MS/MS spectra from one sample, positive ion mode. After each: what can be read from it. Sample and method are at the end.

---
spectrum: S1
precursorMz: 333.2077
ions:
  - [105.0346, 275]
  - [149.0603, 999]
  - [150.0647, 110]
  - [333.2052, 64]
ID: Ion formula probably C18H30NaO4+. This ion alone may not settle the call. Estimated probability 0.81. Observed at 355 s.

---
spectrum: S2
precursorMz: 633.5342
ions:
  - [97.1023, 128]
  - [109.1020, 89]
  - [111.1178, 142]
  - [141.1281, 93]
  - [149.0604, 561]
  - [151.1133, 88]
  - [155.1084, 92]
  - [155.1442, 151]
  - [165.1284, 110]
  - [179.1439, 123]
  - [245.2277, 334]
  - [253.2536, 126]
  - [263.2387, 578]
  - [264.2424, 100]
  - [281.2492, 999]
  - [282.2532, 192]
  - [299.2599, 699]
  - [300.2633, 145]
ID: Ion formula probably C36H73O8+. A better scan would help confirm this. Estimated probability 0.85. Observed at 364 s.

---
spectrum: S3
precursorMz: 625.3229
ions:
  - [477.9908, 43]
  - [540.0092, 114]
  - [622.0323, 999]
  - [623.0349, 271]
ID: Ion formula probably C30H50NaO12+. A better scan would help confirm this. Some main peaks are unassigned, so the spectrum may be mixed. Observed at 351 s.

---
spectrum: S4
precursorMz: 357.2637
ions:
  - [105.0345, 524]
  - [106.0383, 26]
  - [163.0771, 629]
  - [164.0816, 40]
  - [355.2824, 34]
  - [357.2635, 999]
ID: Tentative formulas, best first: C20H37O5+ 0.70. Top candidate: [M+H]+ of C20H36O5. Under C20H37O5+: assigned ions: 163.0771 C10H11O2+, 105.0345 C7H5O+. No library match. Observed at 394 s.

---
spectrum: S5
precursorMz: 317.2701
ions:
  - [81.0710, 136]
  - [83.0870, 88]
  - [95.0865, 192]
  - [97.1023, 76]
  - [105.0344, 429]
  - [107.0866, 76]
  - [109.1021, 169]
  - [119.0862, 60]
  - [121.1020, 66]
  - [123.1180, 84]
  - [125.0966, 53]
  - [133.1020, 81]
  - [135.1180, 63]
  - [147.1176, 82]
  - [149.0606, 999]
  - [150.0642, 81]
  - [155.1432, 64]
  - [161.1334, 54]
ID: Ion C18H37O4+, likely [M+H]+ of C18H36O4; structure open. Observed at 372 s.

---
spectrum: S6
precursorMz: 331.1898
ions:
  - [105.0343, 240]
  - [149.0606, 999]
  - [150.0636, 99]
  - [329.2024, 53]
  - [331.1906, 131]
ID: Tentatively 2-(2-heptoxyethoxy)ethyl benzoate, CCCCCCCOCCOCCOC(=O)c1ccccc1 (C18H28O4, [M+Na]+). Estimated probability 0.57. Observed at 385 s.
Possible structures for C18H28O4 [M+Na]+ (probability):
- 2-(2-heptoxyethoxy)ethyl benzoate, CCCCCCCOCCOCCOC(=O)c1ccccc1 57%
- other 43%

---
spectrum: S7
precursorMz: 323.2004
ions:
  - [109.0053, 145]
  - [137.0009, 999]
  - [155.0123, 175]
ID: Likely butyl 3-dibutoxyphosphorylpropanoate, CCCCOC(=O)CCP(=O)(OCCCC)OCCCC (C15H31O5P, [M+H]+). Likely class: Organic phosphonic acids and derivatives. Estimated probability 0.71. Observed at 388 s.
Possible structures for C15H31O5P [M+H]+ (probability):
- butyl 3-dibutoxyphosphorylpropanoate, CCCCOC(=O)CCP(=O)(OCCCC)OCCCC 71%
- other 29%

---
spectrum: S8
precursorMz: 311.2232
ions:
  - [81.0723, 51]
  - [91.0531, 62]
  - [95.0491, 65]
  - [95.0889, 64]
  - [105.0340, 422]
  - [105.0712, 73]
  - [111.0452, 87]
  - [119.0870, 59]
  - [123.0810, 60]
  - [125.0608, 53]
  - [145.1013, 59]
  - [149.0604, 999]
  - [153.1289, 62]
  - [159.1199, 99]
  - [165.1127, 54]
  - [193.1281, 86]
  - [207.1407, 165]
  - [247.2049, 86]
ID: Assigned ions: 207.1407 C13H19O2+, 149.0604 C9H9O2+, 111.0452 C6H7O2+, 105.0340 C7H5O+. Ion formula probably C18H31O4+. Estimated probability 0.82. Observed at 381 s.

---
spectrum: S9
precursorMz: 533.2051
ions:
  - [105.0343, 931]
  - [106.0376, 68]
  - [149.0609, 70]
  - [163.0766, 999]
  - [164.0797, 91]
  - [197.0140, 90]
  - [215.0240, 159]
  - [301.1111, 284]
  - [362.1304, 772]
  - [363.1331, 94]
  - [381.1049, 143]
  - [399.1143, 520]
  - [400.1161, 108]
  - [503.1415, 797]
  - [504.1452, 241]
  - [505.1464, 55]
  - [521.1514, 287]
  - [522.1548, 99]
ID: Ion formula probably C26H26FN8O4+. This spectrum alone may not be enough to confirm it. Estimated probability 0.69. Observed at 405 s.
Possible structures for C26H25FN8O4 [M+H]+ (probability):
- C#CCN(Cc1cc2c(=O)[nH]c(C)nc2cc1C)c1ccc(C(=O)NC(CCc2nn[nH]n2)C(=O)O)c(F)c1 50%
- other 50%

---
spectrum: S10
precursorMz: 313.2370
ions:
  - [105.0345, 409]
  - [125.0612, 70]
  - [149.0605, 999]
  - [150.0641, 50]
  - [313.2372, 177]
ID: Ion formula probably C18H33O4+. This spectrum alone may not be enough to confirm it. Estimated probability 0.62. Observed at 392 s.

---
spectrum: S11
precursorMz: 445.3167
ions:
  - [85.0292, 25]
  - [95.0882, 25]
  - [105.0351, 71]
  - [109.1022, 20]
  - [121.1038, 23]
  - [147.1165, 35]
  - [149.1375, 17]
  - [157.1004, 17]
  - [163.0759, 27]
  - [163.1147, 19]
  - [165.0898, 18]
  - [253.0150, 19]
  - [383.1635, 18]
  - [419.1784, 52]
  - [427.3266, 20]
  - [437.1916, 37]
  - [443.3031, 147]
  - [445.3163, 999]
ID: Ion formula probably C22H46NaO7+. This ion alone may not settle the call. Observed at 397 s.

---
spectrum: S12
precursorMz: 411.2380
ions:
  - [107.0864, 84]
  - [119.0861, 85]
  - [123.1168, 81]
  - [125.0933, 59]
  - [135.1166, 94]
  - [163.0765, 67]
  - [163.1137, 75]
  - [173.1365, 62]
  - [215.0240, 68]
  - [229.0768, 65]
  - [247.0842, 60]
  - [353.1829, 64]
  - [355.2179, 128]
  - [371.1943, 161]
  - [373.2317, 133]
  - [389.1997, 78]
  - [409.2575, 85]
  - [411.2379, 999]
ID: The ion is C20H36NaO7+. This ion alone may not settle the call. Observed at 371 s.

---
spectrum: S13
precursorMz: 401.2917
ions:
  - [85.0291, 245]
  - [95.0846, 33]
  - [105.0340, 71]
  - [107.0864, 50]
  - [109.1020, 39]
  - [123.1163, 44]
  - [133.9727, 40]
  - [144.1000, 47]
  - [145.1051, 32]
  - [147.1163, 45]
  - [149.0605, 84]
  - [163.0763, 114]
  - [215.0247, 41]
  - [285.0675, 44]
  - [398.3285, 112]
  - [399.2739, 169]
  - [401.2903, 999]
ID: Small ions: 109.1020 C8H13+, 107.0864 C8H11+, 85.0291 C4H5O2+. Tentative formulas, best first: C23H37N4O2+ 0.10. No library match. Observed at 397 s.

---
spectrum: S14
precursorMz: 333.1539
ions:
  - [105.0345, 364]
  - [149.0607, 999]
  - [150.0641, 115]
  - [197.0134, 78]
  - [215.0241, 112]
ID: Tentatively Diethylene glycol dibenzoate, O=C(OCCOCCOC(=O)c1ccccc1)c1ccccc1 (C18H18O5, [M+NH4]+). What was isolated is the M+1 isotope of that ion. Estimated probability 0.64. Observed at 362 s.

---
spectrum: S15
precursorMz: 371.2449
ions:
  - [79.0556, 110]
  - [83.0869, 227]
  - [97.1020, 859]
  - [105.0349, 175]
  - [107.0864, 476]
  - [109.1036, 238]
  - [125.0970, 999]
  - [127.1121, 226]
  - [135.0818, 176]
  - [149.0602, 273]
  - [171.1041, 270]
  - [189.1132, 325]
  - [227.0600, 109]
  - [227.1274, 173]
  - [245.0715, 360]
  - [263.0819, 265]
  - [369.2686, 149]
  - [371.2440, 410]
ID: Small ions: 107.0864 C8H11+, 97.1020 C7H13+, 83.0869 C6H11+, 79.0556 C6H7+. Tentative formulas, best first: C20H35O6+ 0.37. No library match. Observed at 369 s.

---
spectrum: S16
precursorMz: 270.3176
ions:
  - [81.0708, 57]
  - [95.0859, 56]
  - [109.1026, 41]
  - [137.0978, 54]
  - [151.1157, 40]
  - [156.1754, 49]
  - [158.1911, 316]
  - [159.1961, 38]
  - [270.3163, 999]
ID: Ion formula probably C18H40N+. Likely class: Organonitrogen compounds. Possibly formed in the source. Estimated probability 0.68. Observed at 382 s.

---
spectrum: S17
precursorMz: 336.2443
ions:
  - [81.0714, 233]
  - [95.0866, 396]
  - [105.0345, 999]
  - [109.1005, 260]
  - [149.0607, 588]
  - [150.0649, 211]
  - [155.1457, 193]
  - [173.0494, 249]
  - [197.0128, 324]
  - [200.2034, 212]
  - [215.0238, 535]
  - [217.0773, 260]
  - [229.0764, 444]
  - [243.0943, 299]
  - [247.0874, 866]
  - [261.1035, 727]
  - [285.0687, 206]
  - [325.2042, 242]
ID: Probably not a sample metabolite as such: calcium adduct ion, CaC15H38NO4+. Estimated probability 0.54. Observed at 372 s.

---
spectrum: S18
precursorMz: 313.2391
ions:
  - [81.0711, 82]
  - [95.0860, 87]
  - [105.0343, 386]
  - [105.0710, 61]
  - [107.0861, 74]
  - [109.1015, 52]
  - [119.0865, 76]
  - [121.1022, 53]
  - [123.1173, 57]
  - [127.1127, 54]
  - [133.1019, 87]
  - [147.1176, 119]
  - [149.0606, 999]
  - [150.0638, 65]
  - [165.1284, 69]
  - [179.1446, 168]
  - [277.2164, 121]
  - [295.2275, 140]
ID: Losses from the precursor: H2O to 295.2275, 2 H2O to 277.2164. The ion is C18H33O4+. A better scan would help confirm this. Estimated probability 0.96. Observed at 353 s.

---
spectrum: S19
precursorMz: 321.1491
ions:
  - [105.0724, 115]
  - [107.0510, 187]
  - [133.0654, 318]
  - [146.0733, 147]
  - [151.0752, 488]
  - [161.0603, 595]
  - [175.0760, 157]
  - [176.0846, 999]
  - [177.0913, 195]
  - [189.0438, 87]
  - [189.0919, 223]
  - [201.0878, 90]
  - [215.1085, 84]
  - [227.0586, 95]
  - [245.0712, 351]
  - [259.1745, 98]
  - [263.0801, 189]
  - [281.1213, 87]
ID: Probably not a sample metabolite as such: calcium adduct ion, CaC12H27NO6+. Estimated probability 0.53. Observed at 350 s.

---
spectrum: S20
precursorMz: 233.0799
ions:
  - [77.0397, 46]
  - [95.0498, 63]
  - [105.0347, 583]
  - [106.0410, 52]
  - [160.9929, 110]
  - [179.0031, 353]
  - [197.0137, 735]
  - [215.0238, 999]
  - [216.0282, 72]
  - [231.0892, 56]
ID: The ion is C11H14NaO4+. This ion alone may not settle the call. Some main peaks are unassigned, so the spectrum may be mixed. Observed at 402 s.

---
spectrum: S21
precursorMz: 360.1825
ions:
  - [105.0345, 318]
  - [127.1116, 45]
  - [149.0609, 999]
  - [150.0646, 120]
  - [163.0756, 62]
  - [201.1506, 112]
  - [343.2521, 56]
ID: Main product ions: 201.1506 C11H21O3+, 149.0609 C9H9O2+, 105.0345 C7H5O+. Ion formula probably C20H26NO5+. Estimated probability 0.53. Observed at 361 s.

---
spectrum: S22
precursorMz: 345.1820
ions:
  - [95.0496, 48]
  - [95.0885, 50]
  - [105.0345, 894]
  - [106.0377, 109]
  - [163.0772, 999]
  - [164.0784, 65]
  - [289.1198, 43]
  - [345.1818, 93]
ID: Ion C15H31NaO5P+, likely [M+Na]+ of C15H31O5P; structure open. Likely class: Organic phosphonic acids and derivatives. A better scan would help confirm this. Estimated probability 0.72. Observed at 389 s.
Possible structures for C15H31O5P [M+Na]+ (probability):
- butyl 3-dibutoxyphosphorylpropanoate, CCCCOC(=O)CCP(=O)(OCCCC)OCCCC 33%
- butyl 2-dibutoxyphosphorylpropanoate, CCCCOC(=O)C(C)P(=O)(OCCCC)OCCCC 5%
- other 62%

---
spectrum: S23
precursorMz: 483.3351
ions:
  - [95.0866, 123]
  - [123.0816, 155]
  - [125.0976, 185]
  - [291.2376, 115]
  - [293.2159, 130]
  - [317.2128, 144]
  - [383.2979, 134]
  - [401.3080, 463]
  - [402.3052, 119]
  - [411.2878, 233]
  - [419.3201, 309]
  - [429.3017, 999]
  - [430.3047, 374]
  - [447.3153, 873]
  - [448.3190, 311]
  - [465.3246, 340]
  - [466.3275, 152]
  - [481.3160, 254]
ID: Losses from the precursor: H2O to 465.3246, 2 H2O to 447.3153, 3 H2O to 429.3017, CH2O2 + H2O to 419.3201. The ion is C27H47O7+. A better scan would help confirm this. Estimated probability 0.93. Observed at 379 s.

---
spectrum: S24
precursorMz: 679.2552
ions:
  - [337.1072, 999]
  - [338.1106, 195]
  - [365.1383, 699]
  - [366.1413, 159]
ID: Ion C38H40NaO10+, likely [2M+Na]+ of C19H20O5; structure open. This ion alone may not settle the call. Estimated probability 0.75. Observed at 394 s.

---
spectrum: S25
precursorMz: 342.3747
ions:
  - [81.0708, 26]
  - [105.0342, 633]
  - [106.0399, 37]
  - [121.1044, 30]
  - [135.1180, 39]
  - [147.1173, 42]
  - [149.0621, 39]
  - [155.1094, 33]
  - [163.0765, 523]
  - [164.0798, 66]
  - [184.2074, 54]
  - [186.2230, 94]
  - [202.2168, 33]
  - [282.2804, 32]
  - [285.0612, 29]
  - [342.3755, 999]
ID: Fragments: 202.2168 C12H28NO+, 186.2230 C12H28N+, 184.2074 C12H26N+, 81.0708 C6H9+. Ion C22H48NO+, likely [M]+ of C22H48NO; structure open. Observed at 368 s.

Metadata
Sample origin: Homo sapiens
MS platform: maXis
Preparation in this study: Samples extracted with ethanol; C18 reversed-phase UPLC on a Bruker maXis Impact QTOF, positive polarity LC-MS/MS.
Sample metadata: material: feces; clinical group: healthy late preterm infant; method: C18 RP-UPLC maXis Impact positive mode
MassIVE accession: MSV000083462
